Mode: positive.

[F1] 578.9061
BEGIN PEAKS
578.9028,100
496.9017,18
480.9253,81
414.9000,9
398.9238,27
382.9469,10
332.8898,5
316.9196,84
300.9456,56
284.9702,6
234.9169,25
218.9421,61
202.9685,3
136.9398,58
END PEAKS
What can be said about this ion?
Reads as inorganic or metal-containing ion. (p = 0.80). Elutes at 0.4 min.

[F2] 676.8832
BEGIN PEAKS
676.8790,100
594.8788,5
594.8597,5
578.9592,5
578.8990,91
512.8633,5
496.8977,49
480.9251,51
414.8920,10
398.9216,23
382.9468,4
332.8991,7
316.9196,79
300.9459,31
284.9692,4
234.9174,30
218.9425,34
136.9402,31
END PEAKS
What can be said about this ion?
Reads as inorganic or metal-containing ion. (p = 0.80). Elutes at 0.4 min.

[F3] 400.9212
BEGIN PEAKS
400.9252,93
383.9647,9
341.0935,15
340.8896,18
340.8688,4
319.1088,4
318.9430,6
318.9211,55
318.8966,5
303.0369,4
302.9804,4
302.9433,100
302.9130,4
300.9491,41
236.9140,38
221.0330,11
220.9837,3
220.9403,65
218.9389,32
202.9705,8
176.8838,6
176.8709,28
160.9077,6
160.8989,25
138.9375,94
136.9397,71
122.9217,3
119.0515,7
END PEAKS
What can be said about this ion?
Reads as inorganic or metal-containing ion. (p = 0.80). Elutes at 0.4 min.

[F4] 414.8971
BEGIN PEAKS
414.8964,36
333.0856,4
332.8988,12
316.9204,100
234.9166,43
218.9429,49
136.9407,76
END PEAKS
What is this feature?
Reads as inorganic or metal-containing ion. (p = 0.80). Elutes at 0.4 min.

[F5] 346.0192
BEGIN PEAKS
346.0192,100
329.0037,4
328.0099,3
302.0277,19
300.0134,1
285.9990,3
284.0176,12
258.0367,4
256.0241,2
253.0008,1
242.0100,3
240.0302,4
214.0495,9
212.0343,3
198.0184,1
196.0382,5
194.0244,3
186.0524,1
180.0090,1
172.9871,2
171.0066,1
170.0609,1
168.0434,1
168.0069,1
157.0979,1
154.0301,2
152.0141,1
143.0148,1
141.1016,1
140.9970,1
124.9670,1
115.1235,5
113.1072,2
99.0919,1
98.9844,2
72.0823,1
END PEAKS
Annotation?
Reads as metal adduct ion. (p = 0.65). Elutes at 0.5 min.

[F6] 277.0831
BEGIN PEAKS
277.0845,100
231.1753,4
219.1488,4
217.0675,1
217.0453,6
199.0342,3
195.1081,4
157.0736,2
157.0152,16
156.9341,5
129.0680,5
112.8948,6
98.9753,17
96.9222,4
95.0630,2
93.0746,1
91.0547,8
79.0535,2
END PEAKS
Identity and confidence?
Low-mass fragments fit 91.0547 C7H7+, 79.0535 C6H7+. Commonly read as 91.0547 (benzyl or tropylium), though other structures fit. No formula scored well. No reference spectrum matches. Elutes at 0.5 min.

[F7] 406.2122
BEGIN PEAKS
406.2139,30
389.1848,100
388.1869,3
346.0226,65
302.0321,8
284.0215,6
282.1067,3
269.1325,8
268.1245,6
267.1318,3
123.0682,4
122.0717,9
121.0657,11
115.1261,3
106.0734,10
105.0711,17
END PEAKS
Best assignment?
Tentative composition C22H30NO6+. The selected precursor is its M+2 isotope peak. (p = 0.59). Elutes at 0.5 min.

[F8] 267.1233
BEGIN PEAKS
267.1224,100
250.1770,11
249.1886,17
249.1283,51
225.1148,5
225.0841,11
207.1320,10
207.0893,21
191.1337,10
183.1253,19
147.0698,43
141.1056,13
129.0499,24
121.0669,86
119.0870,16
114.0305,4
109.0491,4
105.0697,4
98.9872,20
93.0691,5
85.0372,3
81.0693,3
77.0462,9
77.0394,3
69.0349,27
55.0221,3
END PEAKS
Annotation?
Losses from the precursor: C6H10O4 to 121.0669. Low-mass fragments fit 93.0691 C7H9+. No formula scored well. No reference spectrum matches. Elutes at 0.6 min.

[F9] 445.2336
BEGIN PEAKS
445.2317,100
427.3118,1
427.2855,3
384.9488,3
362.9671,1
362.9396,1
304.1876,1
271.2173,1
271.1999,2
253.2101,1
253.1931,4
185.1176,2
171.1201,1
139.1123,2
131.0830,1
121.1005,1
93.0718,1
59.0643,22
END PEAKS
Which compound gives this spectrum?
Low-mass fragments fit 139.1123 C9H15O+, 121.1005 C9H13+. No formula scored well. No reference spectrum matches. Elutes at 0.6 min.

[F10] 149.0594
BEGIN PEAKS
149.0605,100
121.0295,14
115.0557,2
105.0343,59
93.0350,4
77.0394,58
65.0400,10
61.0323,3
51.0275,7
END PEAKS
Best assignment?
Tentative composition C9H9O2+. This spectrum alone may not be enough to confirm it. (p = 0.71). Elutes at 0.6 min.
Peak assignments: 77.0394: C6H5+ (loss of C3H4O2); 105.0343: C7H5O+ (loss of C2H4O); 149.0605: C9H9O2+ precursor
Candidates, with the chance of each: 2-Hydroxyethyl benzoate, O=C(OCCO)c1ccccc1 as [M+H-H2O]+ (25%); 2-phenyl-1,3-dioxolan-2-ol, OC1(c2ccccc2)OCCO1 as [M+H-H2O]+ (4%); Vinyl benzoate, C=COC(=O)c1ccccc1 as [M+H]+ (4%); Cinnamic acid, O=C(O)C=Cc1ccccc1 as [M+H]+ (3%); not listed (64%)

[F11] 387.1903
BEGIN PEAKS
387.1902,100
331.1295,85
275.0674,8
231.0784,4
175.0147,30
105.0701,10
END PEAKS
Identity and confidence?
Losses from the precursor: C4H8 to 331.1295. Low-mass fragments fit 105.0701 C8H9+. No formula scored well. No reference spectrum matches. Elutes at 0.7 min.

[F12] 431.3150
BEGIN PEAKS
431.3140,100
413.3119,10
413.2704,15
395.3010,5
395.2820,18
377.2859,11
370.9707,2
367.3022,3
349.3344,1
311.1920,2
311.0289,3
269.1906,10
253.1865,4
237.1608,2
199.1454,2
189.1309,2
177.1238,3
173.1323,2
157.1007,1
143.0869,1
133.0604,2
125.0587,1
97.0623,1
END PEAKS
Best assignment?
Tentative composition C27H43O4+. Elutes at 0.7 min.

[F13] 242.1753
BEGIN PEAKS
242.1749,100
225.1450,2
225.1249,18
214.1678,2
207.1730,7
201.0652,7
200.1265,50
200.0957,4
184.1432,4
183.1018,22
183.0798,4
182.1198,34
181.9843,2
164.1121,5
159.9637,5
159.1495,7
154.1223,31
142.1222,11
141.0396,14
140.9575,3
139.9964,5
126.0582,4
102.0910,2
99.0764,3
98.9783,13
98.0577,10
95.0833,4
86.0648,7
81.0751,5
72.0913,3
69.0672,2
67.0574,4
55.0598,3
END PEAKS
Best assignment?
C13H24NO3+; most likely C13H23NO3 as [M+H]+. No structure assigned. Elutes at 0.7 min.

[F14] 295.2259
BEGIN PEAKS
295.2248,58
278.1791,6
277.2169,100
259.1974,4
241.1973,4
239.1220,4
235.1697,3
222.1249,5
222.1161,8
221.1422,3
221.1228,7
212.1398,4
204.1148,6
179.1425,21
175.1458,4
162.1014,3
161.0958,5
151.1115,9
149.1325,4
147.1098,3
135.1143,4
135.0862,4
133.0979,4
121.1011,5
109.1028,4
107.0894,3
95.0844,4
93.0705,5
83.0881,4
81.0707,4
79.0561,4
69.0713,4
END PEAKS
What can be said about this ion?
C18H31O3+; most likely C18H30O3 as [M+H]+. No structure assigned. (p = 0.90). Elutes at 0.7 min.
Peak assignments: 81.0707: C6H9+; 93.0705: C7H9+; 121.1011: C9H13+; 151.1115: C10H15O+; 161.0958: C11H13O+; 179.1425: C12H19O+; 277.2169: C18H29O2+ (loss of H2O); 295.2248: C18H31O3+ precursor

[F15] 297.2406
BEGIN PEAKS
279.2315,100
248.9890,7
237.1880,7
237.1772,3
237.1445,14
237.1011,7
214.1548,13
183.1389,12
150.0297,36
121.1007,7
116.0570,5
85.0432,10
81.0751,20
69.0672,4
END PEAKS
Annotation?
Losses from the precursor: H2O to 279.2315. Low-mass fragments fit 121.1007 C9H13+. No formula scored well. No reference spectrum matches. Elutes at 0.8 min.

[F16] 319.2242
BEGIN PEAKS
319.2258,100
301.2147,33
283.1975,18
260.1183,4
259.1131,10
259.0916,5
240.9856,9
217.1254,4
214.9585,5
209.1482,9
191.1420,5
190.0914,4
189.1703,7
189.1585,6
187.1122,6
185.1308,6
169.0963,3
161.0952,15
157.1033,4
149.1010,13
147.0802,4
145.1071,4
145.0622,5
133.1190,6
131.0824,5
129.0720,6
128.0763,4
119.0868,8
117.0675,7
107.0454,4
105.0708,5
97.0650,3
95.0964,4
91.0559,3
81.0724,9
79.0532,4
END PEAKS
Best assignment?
Losses from the precursor: H2O to 301.2147. Low-mass fragments fit 105.0708 C8H9+. No formula scored well. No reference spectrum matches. Elutes at 0.8 min.

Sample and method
Sample origin: Homo sapiens
Study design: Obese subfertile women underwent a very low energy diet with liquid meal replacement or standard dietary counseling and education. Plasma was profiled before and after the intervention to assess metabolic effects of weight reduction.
Material: plasma
Title: Metabolomics Workbench ST000708 - GNPS - Metabolic effects of weight reduction of very low energy diet vs dietary counseling
